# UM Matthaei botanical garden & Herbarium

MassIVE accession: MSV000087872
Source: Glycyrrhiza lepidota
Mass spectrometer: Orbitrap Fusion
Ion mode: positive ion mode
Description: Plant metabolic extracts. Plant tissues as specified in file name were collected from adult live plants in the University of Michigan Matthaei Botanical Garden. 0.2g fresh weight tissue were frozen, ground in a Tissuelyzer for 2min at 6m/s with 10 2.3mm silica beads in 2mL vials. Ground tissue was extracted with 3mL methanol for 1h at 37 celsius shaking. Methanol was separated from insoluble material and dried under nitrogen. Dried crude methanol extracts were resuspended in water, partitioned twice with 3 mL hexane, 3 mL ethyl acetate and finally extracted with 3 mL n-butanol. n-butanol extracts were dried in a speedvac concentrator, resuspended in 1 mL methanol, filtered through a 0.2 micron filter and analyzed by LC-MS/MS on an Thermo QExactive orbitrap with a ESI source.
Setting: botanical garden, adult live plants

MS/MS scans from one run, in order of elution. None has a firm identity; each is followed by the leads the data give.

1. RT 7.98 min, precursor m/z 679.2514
131.0491:19[C9H7O+] 269.0806:100[C16H13O4+] 281.0807:75[C17H13O4+] 293.0802:16[C18H13O4+] 325.1431:15[C20H21O4+] 339.1224:16[C20H19O5+] 349.1434:52[C22H21O4+] 353.1015:15[C20H17O6+] 589.1843:16[C36H29O8+] 679.2555:26[C40H39O10+ (precursor)]
Call: Best ion formula, uncertain: C40H39O10+. A better scan would help confirm this. Estimated probability 0.76.

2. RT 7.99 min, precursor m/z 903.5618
503.2444:19 521.2549:11 537.2497:46[C32H33N4O4+] 538.2572:54 565.2444:47[C33H33N4O5+] 581.2750:18[C34H37N4O5+] 607.2549:30[C35H35N4O6+] 625.2653:100[C35H37N4O7+] 885.5504:22[C55H73N4O6+] 903.5618:38[C55H75N4O7+ (precursor)]
Call: Tentatively C=Cc1c(C)c2cc3nc(c4c5nc(cc6[nH]c(cc1[nH]2)c(C)c6CC)C(C)=C5C(=O)OC4(O)C(=O)OC)C(CCC(=O)OCC=C(C)CCCC(C)CCCC(C)CCCC(C)C)C3C or a related isomer (C55H74N4O7, [M+H]+). Class: Tetrapyrroles and derivatives. Estimated probability 0.63.
Possible structures for C55H74N4O7 [M+H]+ (probability): C=Cc1c(C)c2cc3nc(c4c5nc(cc6[nH]c(cc1[nH]2)c(C)c6CC)C(C)=C5C(=O)OC4(O)C(=O)OC)C(CCC(=O)OCC=C(C)CCCC(C)CCCC(C)CCCC(C)C)C3C, p=0.63; something else, p=0.37

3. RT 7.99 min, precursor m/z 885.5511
547.2336:71[C33H31N4O4+] 579.2597:8[C34H35N4O5+] 606.2468:20[C35H34N4O6+•] 607.2545:100[C35H35N4O6+] 857.5565:11[C54H73N4O5+] 885.5512:67[C55H73N4O6+ (precursor)]
Call: Tentatively Pheophytin-b, C=Cc1c(C)c2cc3nc(c4c5[nH]c(cc6nc(cc1[nH]2)C(C=O)=C6CC)c(C)c5C(=O)C4C(=O)OC)C(CCC(=O)OCC=C(C)CCCC(C)CCCC(C)CCCC(C)C)C3C or a related isomer (C55H72N4O6, [M+H]+). Class: Tetrapyrroles and derivatives. Estimated probability 0.67.
Possible structures for C55H72N4O6 [M+H]+ (probability): Pheophytin-b, C=Cc1c(C)c2cc3nc(c4c5[nH]c(cc6nc(cc1[nH]2)C(C=O)=C6CC)c(C)c5C(=O)C4C(=O)OC)C(CCC(=O)OCC=C(C)CCCC(C)CCCC(C)CCCC(C)C)C3C, p=0.67; something else, p=0.33

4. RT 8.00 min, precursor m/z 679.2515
165.0182:8[C8H5O4+] 177.0183:12[C9H5O4+] 251.0706:8[C16H11O3+] 269.0807:100[C16H13O4+] 281.0808:62[C17H13O4+] 297.0756:22[C17H13O5+] 297.1119:11[C18H17O4+] 325.1429:12[C20H21O4+] 339.1225:16[C20H19O5+] 679.2512:13[C40H39O10+ (precursor)]
Call: Best ion formula, uncertain: C40H39O10+. A better scan would help confirm this. Estimated probability 0.75.

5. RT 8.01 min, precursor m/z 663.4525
281.0807:7 355.1171:7 367.1171:13 439.2030:14[C26H32O4P+] 495.2657:98[C30H40O4P+] 551.3285:100[C34H48O4P+] 573.1913:7 607.1943:7 607.3909:77[C38H56O4P+] 663.4515:35[C42H64O4P+ (precursor)]
Call: [M+H]+ of C42H63O4P, probably Tris(2,4-di-tert-butylphenyl)phosphate, CC(C)(C)c1ccc(OP(=O)(Oc2ccc(C(C)(C)C)cc2C(C)(C)C)Oc2ccc(C(C)(C)C)cc2C(C)(C)C)c(C(C)(C)C)c1. Class: Organic phosphoric acids and derivatives. Estimated probability 0.90.
Possible structures for C42H63O4P [M+H]+ (probability): Tris(2,4-di-tert-butylphenyl)phosphate, CC(C)(C)c1ccc(OP(=O)(Oc2ccc(C(C)(C)C)cc2C(C)(C)C)Oc2ccc(C(C)(C)C)cc2C(C)(C)C)c(C(C)(C)C)c1, p=0.90; something else, p=0.10

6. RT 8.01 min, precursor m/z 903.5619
503.2440:23 521.2558:14 537.2499:50[C32H33N4O4+] 538.2575:53 565.2444:52[C33H33N4O5+] 581.2751:18[C34H37N4O5+] 607.2552:30[C35H35N4O6+] 625.2654:100[C35H37N4O7+] 885.5519:18[C55H73N4O6+] 903.5626:37[C55H75N4O7+ (precursor)]
Call: Tentatively C=Cc1c(C)c2cc3nc(c4c5nc(cc6[nH]c(cc1[nH]2)c(C)c6CC)C(C)=C5C(=O)OC4(O)C(=O)OC)C(CCC(=O)OCC=C(C)CCCC(C)CCCC(C)CCCC(C)C)C3C or a related isomer (C55H74N4O7, [M+H]+). Class: Tetrapyrroles and derivatives. Estimated probability 0.63.
Possible structures for C55H74N4O7 [M+H]+ (probability): C=Cc1c(C)c2cc3nc(c4c5nc(cc6[nH]c(cc1[nH]2)c(C)c6CC)C(C)=C5C(=O)OC4(O)C(=O)OC)C(CCC(=O)OCC=C(C)CCCC(C)CCCC(C)CCCC(C)C)C3C, p=0.63; something else, p=0.37

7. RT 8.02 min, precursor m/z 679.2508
177.0183:14[C9H5O4+] 269.0809:26[C16H13O4+] 281.0809:100[C17H13O4+] 297.0758:18[C17H13O5+] 297.1122:11[C18H17O4+] 323.1278:12[C20H19O4+] 339.1227:16[C20H19O5+] 363.1591:14[C23H23O4+] 539.1705:36[C32H27O8+] 679.2522:12[C40H39O10+ (precursor)]
Call: Best ion formula, uncertain: C40H39O10+. Estimated probability 0.63.

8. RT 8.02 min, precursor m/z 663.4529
281.0811:10 285.0757:11 339.1227:10 439.2033:16[C26H32O4P+] 495.2661:95[C30H40O4P+] 551.3286:100[C34H48O4P+] 573.1907:15 589.1840:12 607.3910:78[C38H56O4P+] 663.4511:34[C42H64O4P+ (precursor)]
Call: [M+H]+ of C42H63O4P, probably Tris(2,4-di-tert-butylphenyl)phosphate, CC(C)(C)c1ccc(OP(=O)(Oc2ccc(C(C)(C)C)cc2C(C)(C)C)Oc2ccc(C(C)(C)C)cc2C(C)(C)C)c(C(C)(C)C)c1. Class: Organic phosphoric acids and derivatives. Estimated probability 0.89.
Possible structures for C42H63O4P [M+H]+ (probability): Tris(2,4-di-tert-butylphenyl)phosphate, CC(C)(C)c1ccc(OP(=O)(Oc2ccc(C(C)(C)C)cc2C(C)(C)C)Oc2ccc(C(C)(C)C)cc2C(C)(C)C)c(C(C)(C)C)c1, p=0.89; something else, p=0.11

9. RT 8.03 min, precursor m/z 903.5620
503.2436:21 521.2549:15 537.2495:48[C32H33N4O4+] 538.2574:53 565.2448:49[C33H33N4O5+] 581.2755:19[C34H37N4O5+] 607.2554:29[C35H35N4O6+] 625.2654:100[C35H37N4O7+] 885.5521:22[C55H73N4O6+] 903.5612:40[C55H75N4O7+ (precursor)]
Call: Tentatively C=Cc1c(C)c2cc3nc(c4c5nc(cc6[nH]c(cc1[nH]2)c(C)c6CC)C(C)=C5C(=O)OC4(O)C(=O)OC)C(CCC(=O)OCC=C(C)CCCC(C)CCCC(C)CCCC(C)C)C3C or a related isomer (C55H74N4O7, [M+H]+). Class: Tetrapyrroles and derivatives. Estimated probability 0.63.
Possible structures for C55H74N4O7 [M+H]+ (probability): C=Cc1c(C)c2cc3nc(c4c5nc(cc6[nH]c(cc1[nH]2)c(C)c6CC)C(C)=C5C(=O)OC4(O)C(=O)OC)C(CCC(=O)OCC=C(C)CCCC(C)CCCC(C)CCCC(C)C)C3C, p=0.63; something else, p=0.37

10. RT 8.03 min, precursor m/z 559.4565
69.0706:10[C5H9+] 83.0861:15[C6H11+] 97.1016:31[C7H13+] 111.1171:21[C8H15+] 121.1013:15[C9H13+] 135.1169:15[C10H15+] 217.1950:59[C16H25+] 235.2055:82[C16H27O+] 253.2160:100[C16H29O2+] 271.2266:40[C16H31O3+]
Call: Best ion formula, uncertain: C32H63O7+. Estimated probability 0.53.
Possible structures for C32H62O7 [M+H]+ (probability): O=C(O)CCCCCCCCC(O)CCCCCCOC(=O)CCCCCCCCC(O)CCCCCCO, p=0.07; O=C(O)CCCCCCCCC(CCCCCCO)OC(=O)CCCCCCCCC(O)CCCCCCO, p=0.06; something else, p=0.87

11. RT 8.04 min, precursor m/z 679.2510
177.0182:19[C9H5O4+] 269.0807:26[C16H13O4+] 281.0808:100[C17H13O4+] 297.0754:34[C17H13O5+] 339.1226:18[C20H19O5+] 363.1586:16[C23H23O4+] 435.1077:15[C24H19O8+] 499.1378:16[C29H23O8+] 539.1700:47[C32H27O8+] 679.2521:20[C40H39O10+ (precursor)]
Call: Best ion formula, uncertain: C40H39O10+. Estimated probability 0.63.

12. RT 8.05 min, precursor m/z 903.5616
503.2444:24 521.2555:13 537.2495:48[C32H33N4O4+] 538.2575:51 565.2444:48[C33H33N4O5+] 581.2751:19[C34H37N4O5+] 607.2551:30[C35H35N4O6+] 625.2652:100[C35H37N4O7+] 885.5504:20[C55H73N4O6+] 903.5613:41[C55H75N4O7+ (precursor)]
Call: Tentatively C=Cc1c(C)c2cc3nc(c4c5nc(cc6[nH]c(cc1[nH]2)c(C)c6CC)C(C)=C5C(=O)OC4(O)C(=O)OC)C(CCC(=O)OCC=C(C)CCCC(C)CCCC(C)CCCC(C)C)C3C or a related isomer (C55H74N4O7, [M+H]+). Class: Tetrapyrroles and derivatives. Estimated probability 0.63.
Possible structures for C55H74N4O7 [M+H]+ (probability): C=Cc1c(C)c2cc3nc(c4c5nc(cc6[nH]c(cc1[nH]2)c(C)c6CC)C(C)=C5C(=O)OC4(O)C(=O)OC)C(CCC(=O)OCC=C(C)CCCC(C)CCCC(C)CCCC(C)C)C3C, p=0.63; something else, p=0.37

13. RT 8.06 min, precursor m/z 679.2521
177.0182:64[C9H5O4+] 251.0701:63[C16H11O3+] 269.0807:17[C16H13O4+] 279.0652:29[C17H11O4+] 281.0807:72[C17H13O4+] 297.0759:100[C17H13O5+] 339.1226:9[C20H19O5+] 363.1594:10[C23H23O4+] 499.1378:11[C29H23O8+] 539.1701:24[C32H27O8+]
Call: Best ion formula, uncertain: C40H39O10+. Estimated probability 0.63.

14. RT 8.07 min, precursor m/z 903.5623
503.2440:22 521.2543:14 537.2497:50[C32H33N4O4+] 538.2573:57 565.2439:49[C33H33N4O5+] 581.2752:18[C34H37N4O5+] 607.2546:29[C35H35N4O6+] 625.2653:100[C35H37N4O7+] 885.5518:21[C55H73N4O6+] 903.5624:42[C55H75N4O7+ (precursor)]
Call: Tentatively C=Cc1c(C)c2cc3nc(c4c5nc(cc6[nH]c(cc1[nH]2)c(C)c6CC)C(C)=C5C(=O)OC4(O)C(=O)OC)C(CCC(=O)OCC=C(C)CCCC(C)CCCC(C)CCCC(C)C)C3C or a related isomer (C55H74N4O7, [M+H]+). Class: Tetrapyrroles and derivatives. Estimated probability 0.63.
Possible structures for C55H74N4O7 [M+H]+ (probability): C=Cc1c(C)c2cc3nc(c4c5nc(cc6[nH]c(cc1[nH]2)c(C)c6CC)C(C)=C5C(=O)OC4(O)C(=O)OC)C(CCC(=O)OCC=C(C)CCCC(C)CCCC(C)CCCC(C)C)C3C, p=0.63; something else, p=0.37

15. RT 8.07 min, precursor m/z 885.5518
547.2336:67[C33H31N4O4+] 579.2595:8[C34H35N4O5+] 606.2467:19[C35H34N4O6+•] 607.2544:100[C35H35N4O6+] 857.5563:11[C54H73N4O5+] 885.5508:66[C55H73N4O6+ (precursor)]
Call: Tentatively Pheophytin-b, C=Cc1c(C)c2cc3nc(c4c5[nH]c(cc6nc(cc1[nH]2)C(C=O)=C6CC)c(C)c5C(=O)C4C(=O)OC)C(CCC(=O)OCC=C(C)CCCC(C)CCCC(C)CCCC(C)C)C3C or a related isomer (C55H72N4O6, [M+H]+). Class: Tetrapyrroles and derivatives. Estimated probability 0.67.
Possible structures for C55H72N4O6 [M+H]+ (probability): Pheophytin-b, C=Cc1c(C)c2cc3nc(c4c5[nH]c(cc6nc(cc1[nH]2)C(C=O)=C6CC)c(C)c5C(=O)C4C(=O)OC)C(CCC(=O)OCC=C(C)CCCC(C)CCCC(C)CCCC(C)C)C3C, p=0.67; something else, p=0.33

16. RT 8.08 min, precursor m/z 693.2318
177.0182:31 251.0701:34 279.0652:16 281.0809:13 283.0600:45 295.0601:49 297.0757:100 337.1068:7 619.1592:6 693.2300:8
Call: Tentative formulas, best first: C40H37O11+ 0.16. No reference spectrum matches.

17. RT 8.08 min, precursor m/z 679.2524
151.0390:9[C8H7O3+] 177.0182:56[C9H5O4+] 223.0754:8[C15H11O2+] 251.0701:63[C16H11O3+] 269.0808:6[C16H13O4+] 279.0651:24[C17H11O4+] 281.0808:19[C17H13O4+] 297.0757:100[C17H13O5+] 325.1428:5[C20H21O4+] 539.1700:6[C32H27O8+]
Call: Best ion formula, uncertain: C40H39O10+. Estimated probability 0.63.

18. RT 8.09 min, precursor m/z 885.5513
547.2336:72[C33H31N4O4+] 579.2598:8[C34H35N4O5+] 606.2468:20[C35H34N4O6+•] 607.2545:100[C35H35N4O6+] 857.5567:10[C54H73N4O5+] 885.5511:65[C55H73N4O6+ (precursor)]
Call: Tentatively Pheophytin-b, C=Cc1c(C)c2cc3nc(c4c5[nH]c(cc6nc(cc1[nH]2)C(C=O)=C6CC)c(C)c5C(=O)C4C(=O)OC)C(CCC(=O)OCC=C(C)CCCC(C)CCCC(C)CCCC(C)C)C3C or a related isomer (C55H72N4O6, [M+H]+). Class: Tetrapyrroles and derivatives. Estimated probability 0.67.
Possible structures for C55H72N4O6 [M+H]+ (probability): Pheophytin-b, C=Cc1c(C)c2cc3nc(c4c5[nH]c(cc6nc(cc1[nH]2)C(C=O)=C6CC)c(C)c5C(=O)C4C(=O)OC)C(CCC(=O)OCC=C(C)CCCC(C)CCCC(C)CCCC(C)C)C3C, p=0.67; something else, p=0.33

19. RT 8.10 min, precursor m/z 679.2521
151.0391:8[C8H7O3+] 177.0182:54[C9H5O4+] 251.0702:59[C16H11O3+] 279.0653:20[C17H11O4+] 281.0807:71[C17H13O4+] 297.0759:100[C17H13O5+] 339.1223:8[C20H19O5+] 339.1597:8[C21H23O4+] 363.1598:7[C23H23O4+] 539.1694:20[C32H27O8+]
Call: Best ion formula, uncertain: C40H39O10+. Estimated probability 0.63.

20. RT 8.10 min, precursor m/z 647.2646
131.0493:89[C9H7O+] 137.0234:71[C7H5O3+] 221.0810:52[C12H13O4+] 241.0858:42[C15H13O3+] 265.0858:76[C17H13O3+] 323.1273:38[C20H19O4+] 429.0970:39[C25H17O7+] 469.1273:74[C28H21O7+] 533.1600:100[C33H25O7+] 573.1914:98[C36H29O7+]
Call: Ion C40H39O8+, likely [M+H]+ of C40H38O8; structure open. Estimated probability 0.82.

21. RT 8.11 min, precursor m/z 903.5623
503.2444:19 521.2551:14 537.2496:43[C32H33N4O4+] 538.2574:47 565.2444:45[C33H33N4O5+] 581.2751:18[C34H37N4O5+] 607.2546:28[C35H35N4O6+] 625.2653:100[C35H37N4O7+] 885.5524:18[C55H73N4O6+] 903.5611:37[C55H75N4O7+ (precursor)]
Call: Tentatively C=Cc1c(C)c2cc3nc(c4c5nc(cc6[nH]c(cc1[nH]2)c(C)c6CC)C(C)=C5C(=O)OC4(O)C(=O)OC)C(CCC(=O)OCC=C(C)CCCC(C)CCCC(C)CCCC(C)C)C3C or a related isomer (C55H74N4O7, [M+H]+). Class: Tetrapyrroles and derivatives. Estimated probability 0.63.
Possible structures for C55H74N4O7 [M+H]+ (probability): C=Cc1c(C)c2cc3nc(c4c5nc(cc6[nH]c(cc1[nH]2)c(C)c6CC)C(C)=C5C(=O)OC4(O)C(=O)OC)C(CCC(=O)OCC=C(C)CCCC(C)CCCC(C)CCCC(C)C)C3C, p=0.63; something else, p=0.37

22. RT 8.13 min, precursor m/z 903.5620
503.2443:18 521.2550:14 537.2497:45[C32H33N4O4+] 538.2576:49 565.2443:45[C33H33N4O5+] 581.2745:20[C34H37N4O5+] 607.2545:29[C35H35N4O6+] 625.2654:100[C35H37N4O7+] 885.5518:21[C55H73N4O6+] 903.5624:39[C55H75N4O7+ (precursor)]
Call: Tentatively C=Cc1c(C)c2cc3nc(c4c5nc(cc6[nH]c(cc1[nH]2)c(C)c6CC)C(C)=C5C(=O)OC4(O)C(=O)OC)C(CCC(=O)OCC=C(C)CCCC(C)CCCC(C)CCCC(C)C)C3C or a related isomer (C55H74N4O7, [M+H]+). Class: Tetrapyrroles and derivatives. Estimated probability 0.63.
Possible structures for C55H74N4O7 [M+H]+ (probability): C=Cc1c(C)c2cc3nc(c4c5nc(cc6[nH]c(cc1[nH]2)c(C)c6CC)C(C)=C5C(=O)OC4(O)C(=O)OC)C(CCC(=O)OCC=C(C)CCCC(C)CCCC(C)CCCC(C)C)C3C, p=0.63; something else, p=0.37

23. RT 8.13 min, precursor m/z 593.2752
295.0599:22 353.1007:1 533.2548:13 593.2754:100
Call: Losses from the precursor: C2H4O2 to 533.2548. Tentative formulas, best first: C34H41O9+ 0.26. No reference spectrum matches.

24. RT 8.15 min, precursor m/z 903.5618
503.2439:21 521.2550:14 537.2499:48[C32H33N4O4+] 538.2574:52 565.2444:45[C33H33N4O5+] 581.2761:18[C34H37N4O5+] 607.2548:32[C35H35N4O6+] 625.2653:100[C35H37N4O7+] 885.5523:21[C55H73N4O6+] 903.5621:39[C55H75N4O7+ (precursor)]
Call: Tentatively C=Cc1c(C)c2cc3nc(c4c5nc(cc6[nH]c(cc1[nH]2)c(C)c6CC)C(C)=C5C(=O)OC4(O)C(=O)OC)C(CCC(=O)OCC=C(C)CCCC(C)CCCC(C)CCCC(C)C)C3C or a related isomer (C55H74N4O7, [M+H]+). Class: Tetrapyrroles and derivatives. Estimated probability 0.63.
Possible structures for C55H74N4O7 [M+H]+ (probability): C=Cc1c(C)c2cc3nc(c4c5nc(cc6[nH]c(cc1[nH]2)c(C)c6CC)C(C)=C5C(=O)OC4(O)C(=O)OC)C(CCC(=O)OCC=C(C)CCCC(C)CCCC(C)CCCC(C)C)C3C, p=0.63; something else, p=0.37

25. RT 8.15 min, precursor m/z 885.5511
547.2336:70[C33H31N4O4+] 579.2597:8[C34H35N4O5+] 606.2466:20[C35H34N4O6+•] 607.2545:100[C35H35N4O6+] 857.5565:11[C54H73N4O5+] 885.5510:61[C55H73N4O6+ (precursor)]
Call: Tentatively Pheophytin-b, C=Cc1c(C)c2cc3nc(c4c5[nH]c(cc6nc(cc1[nH]2)C(C=O)=C6CC)c(C)c5C(=O)C4C(=O)OC)C(CCC(=O)OCC=C(C)CCCC(C)CCCC(C)CCCC(C)C)C3C or a related isomer (C55H72N4O6, [M+H]+). Class: Tetrapyrroles and derivatives. Estimated probability 0.67.
Possible structures for C55H72N4O6 [M+H]+ (probability): Pheophytin-b, C=Cc1c(C)c2cc3nc(c4c5[nH]c(cc6nc(cc1[nH]2)C(C=O)=C6CC)c(C)c5C(=O)C4C(=O)OC)C(CCC(=O)OCC=C(C)CCCC(C)CCCC(C)CCCC(C)C)C3C, p=0.67; something else, p=0.33

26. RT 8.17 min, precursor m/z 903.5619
503.2438:21 521.2542:14 537.2495:45[C32H33N4O4+] 538.2573:53 565.2443:46[C33H33N4O5+] 581.2757:17[C34H37N4O5+] 607.2552:28[C35H35N4O6+] 625.2655:100[C35H37N4O7+] 885.5506:20[C55H73N4O6+] 903.5616:37[C55H75N4O7+ (precursor)]
Call: Tentatively C=Cc1c(C)c2cc3nc(c4c5nc(cc6[nH]c(cc1[nH]2)c(C)c6CC)C(C)=C5C(=O)OC4(O)C(=O)OC)C(CCC(=O)OCC=C(C)CCCC(C)CCCC(C)CCCC(C)C)C3C or a related isomer (C55H74N4O7, [M+H]+). Class: Tetrapyrroles and derivatives. Estimated probability 0.63.
Possible structures for C55H74N4O7 [M+H]+ (probability): C=Cc1c(C)c2cc3nc(c4c5nc(cc6[nH]c(cc1[nH]2)c(C)c6CC)C(C)=C5C(=O)OC4(O)C(=O)OC)C(CCC(=O)OCC=C(C)CCCC(C)CCCC(C)CCCC(C)C)C3C, p=0.63; something else, p=0.37

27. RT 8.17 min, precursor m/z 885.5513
547.2336:69[C33H31N4O4+] 579.2599:8[C34H35N4O5+] 606.2466:19[C35H34N4O6+•] 607.2545:100[C35H35N4O6+] 857.5569:11[C54H73N4O5+] 885.5510:65[C55H73N4O6+ (precursor)]
Call: Tentatively Pheophytin-b, C=Cc1c(C)c2cc3nc(c4c5[nH]c(cc6nc(cc1[nH]2)C(C=O)=C6CC)c(C)c5C(=O)C4C(=O)OC)C(CCC(=O)OCC=C(C)CCCC(C)CCCC(C)CCCC(C)C)C3C or a related isomer (C55H72N4O6, [M+H]+). Class: Tetrapyrroles and derivatives. Estimated probability 0.67.
Possible structures for C55H72N4O6 [M+H]+ (probability): Pheophytin-b, C=Cc1c(C)c2cc3nc(c4c5[nH]c(cc6nc(cc1[nH]2)C(C=O)=C6CC)c(C)c5C(=O)C4C(=O)OC)C(CCC(=O)OCC=C(C)CCCC(C)CCCC(C)CCCC(C)C)C3C, p=0.67; something else, p=0.33

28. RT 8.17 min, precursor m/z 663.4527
177.0182:8 297.0757:32 439.2033:16[C26H32O4P+] 485.1231:16 495.2657:100[C30H40O4P+] 551.3285:99[C34H48O4P+] 589.1842:42 607.1957:30 607.3906:76[C38H56O4P+] 663.4504:32[C42H64O4P+ (precursor)]
Call: [M+H]+ of C42H63O4P, probably Tris(2,4-di-tert-butylphenyl)phosphate, CC(C)(C)c1ccc(OP(=O)(Oc2ccc(C(C)(C)C)cc2C(C)(C)C)Oc2ccc(C(C)(C)C)cc2C(C)(C)C)c(C(C)(C)C)c1. Class: Organic phosphoric acids and derivatives. Estimated probability 0.89.
Possible structures for C42H63O4P [M+H]+ (probability): Tris(2,4-di-tert-butylphenyl)phosphate, CC(C)(C)c1ccc(OP(=O)(Oc2ccc(C(C)(C)C)cc2C(C)(C)C)Oc2ccc(C(C)(C)C)cc2C(C)(C)C)c(C(C)(C)C)c1, p=0.89; something else, p=0.11

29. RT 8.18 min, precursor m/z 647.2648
131.0492:25[C9H7O+] 161.0233:15[C9H5O3+] 265.0859:100[C17H13O3+] 305.1168:12[C20H17O3+] 307.1324:20[C20H19O3+] 325.1422:14[C20H21O4+] 429.0963:14[C25H17O7+] 469.1265:18[C28H21O7+] 557.1955:13[C36H29O6+] 647.2621:28[C40H39O8+ (precursor)]
Call: Ion C40H39O8+, likely [M+H]+ of C40H38O8; structure open. Estimated probability 0.80.

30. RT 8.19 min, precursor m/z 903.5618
503.2441:24 521.2560:14 537.2496:46[C32H33N4O4+] 538.2574:53 565.2442:49[C33H33N4O5+] 581.2755:19[C34H37N4O5+] 607.2552:31[C35H35N4O6+] 625.2655:100[C35H37N4O7+] 885.5511:23[C55H73N4O6+] 903.5613:39[C55H75N4O7+ (precursor)]
Call: Tentatively C=Cc1c(C)c2cc3nc(c4c5nc(cc6[nH]c(cc1[nH]2)c(C)c6CC)C(C)=C5C(=O)OC4(O)C(=O)OC)C(CCC(=O)OCC=C(C)CCCC(C)CCCC(C)CCCC(C)C)C3C or a related isomer (C55H74N4O7, [M+H]+). Class: Tetrapyrroles and derivatives. Estimated probability 0.63.
Possible structures for C55H74N4O7 [M+H]+ (probability): C=Cc1c(C)c2cc3nc(c4c5nc(cc6[nH]c(cc1[nH]2)c(C)c6CC)C(C)=C5C(=O)OC4(O)C(=O)OC)C(CCC(=O)OCC=C(C)CCCC(C)CCCC(C)CCCC(C)C)C3C, p=0.63; something else, p=0.37

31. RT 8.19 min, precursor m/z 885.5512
547.2336:70[C33H31N4O4+] 579.2600:8[C34H35N4O5+] 606.2468:20[C35H34N4O6+•] 607.2546:100[C35H35N4O6+] 857.5563:11[C54H73N4O5+] 885.5513:68[C55H73N4O6+ (precursor)]
Call: Tentatively Pheophytin-b, C=Cc1c(C)c2cc3nc(c4c5[nH]c(cc6nc(cc1[nH]2)C(C=O)=C6CC)c(C)c5C(=O)C4C(=O)OC)C(CCC(=O)OCC=C(C)CCCC(C)CCCC(C)CCCC(C)C)C3C or a related isomer (C55H72N4O6, [M+H]+). Class: Tetrapyrroles and derivatives. Estimated probability 0.67.
Possible structures for C55H72N4O6 [M+H]+ (probability): Pheophytin-b, C=Cc1c(C)c2cc3nc(c4c5[nH]c(cc6nc(cc1[nH]2)C(C=O)=C6CC)c(C)c5C(=O)C4C(=O)OC)C(CCC(=O)OCC=C(C)CCCC(C)CCCC(C)CCCC(C)C)C3C, p=0.67; something else, p=0.33

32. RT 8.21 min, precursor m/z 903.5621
503.2441:22 521.2552:13 537.2493:47[C32H33N4O4+] 538.2570:54 565.2444:46[C33H33N4O5+] 581.2746:16[C34H37N4O5+] 607.2549:30[C35H35N4O6+] 625.2651:100[C35H37N4O7+] 885.5516:21[C55H73N4O6+] 903.5612:39[C55H75N4O7+ (precursor)]
Call: Tentatively C=Cc1c(C)c2cc3nc(c4c5nc(cc6[nH]c(cc1[nH]2)c(C)c6CC)C(C)=C5C(=O)OC4(O)C(=O)OC)C(CCC(=O)OCC=C(C)CCCC(C)CCCC(C)CCCC(C)C)C3C or a related isomer (C55H74N4O7, [M+H]+). Class: Tetrapyrroles and derivatives. Estimated probability 0.63.
Possible structures for C55H74N4O7 [M+H]+ (probability): C=Cc1c(C)c2cc3nc(c4c5nc(cc6[nH]c(cc1[nH]2)c(C)c6CC)C(C)=C5C(=O)OC4(O)C(=O)OC)C(CCC(=O)OCC=C(C)CCCC(C)CCCC(C)CCCC(C)C)C3C, p=0.63; something else, p=0.37

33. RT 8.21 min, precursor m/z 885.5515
547.2336:69[C33H31N4O4+] 579.2598:8[C34H35N4O5+] 606.2467:19[C35H34N4O6+•] 607.2545:100[C35H35N4O6+] 857.5565:11[C54H73N4O5+] 885.5511:61[C55H73N4O6+ (precursor)]
Call: Tentatively Pheophytin-b, C=Cc1c(C)c2cc3nc(c4c5[nH]c(cc6nc(cc1[nH]2)C(C=O)=C6CC)c(C)c5C(=O)C4C(=O)OC)C(CCC(=O)OCC=C(C)CCCC(C)CCCC(C)CCCC(C)C)C3C or a related isomer (C55H72N4O6, [M+H]+). Class: Tetrapyrroles and derivatives. Estimated probability 0.67.
Possible structures for C55H72N4O6 [M+H]+ (probability): Pheophytin-b, C=Cc1c(C)c2cc3nc(c4c5[nH]c(cc6nc(cc1[nH]2)C(C=O)=C6CC)c(C)c5C(=O)C4C(=O)OC)C(CCC(=O)OCC=C(C)CCCC(C)CCCC(C)CCCC(C)C)C3C, p=0.67; something else, p=0.33

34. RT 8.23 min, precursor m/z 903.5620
503.2441:23 521.2554:14 537.2496:48[C32H33N4O4+] 538.2574:54 565.2446:48[C33H33N4O5+] 581.2755:18[C34H37N4O5+] 607.2547:32[C35H35N4O6+] 625.2655:100[C35H37N4O7+] 885.5522:19[C55H73N4O6+] 903.5626:38[C55H75N4O7+ (precursor)]
Call: Tentatively C=Cc1c(C)c2cc3nc(c4c5nc(cc6[nH]c(cc1[nH]2)c(C)c6CC)C(C)=C5C(=O)OC4(O)C(=O)OC)C(CCC(=O)OCC=C(C)CCCC(C)CCCC(C)CCCC(C)C)C3C or a related isomer (C55H74N4O7, [M+H]+). Class: Tetrapyrroles and derivatives. Estimated probability 0.63.
Possible structures for C55H74N4O7 [M+H]+ (probability): C=Cc1c(C)c2cc3nc(c4c5nc(cc6[nH]c(cc1[nH]2)c(C)c6CC)C(C)=C5C(=O)OC4(O)C(=O)OC)C(CCC(=O)OCC=C(C)CCCC(C)CCCC(C)CCCC(C)C)C3C, p=0.63; something else, p=0.37
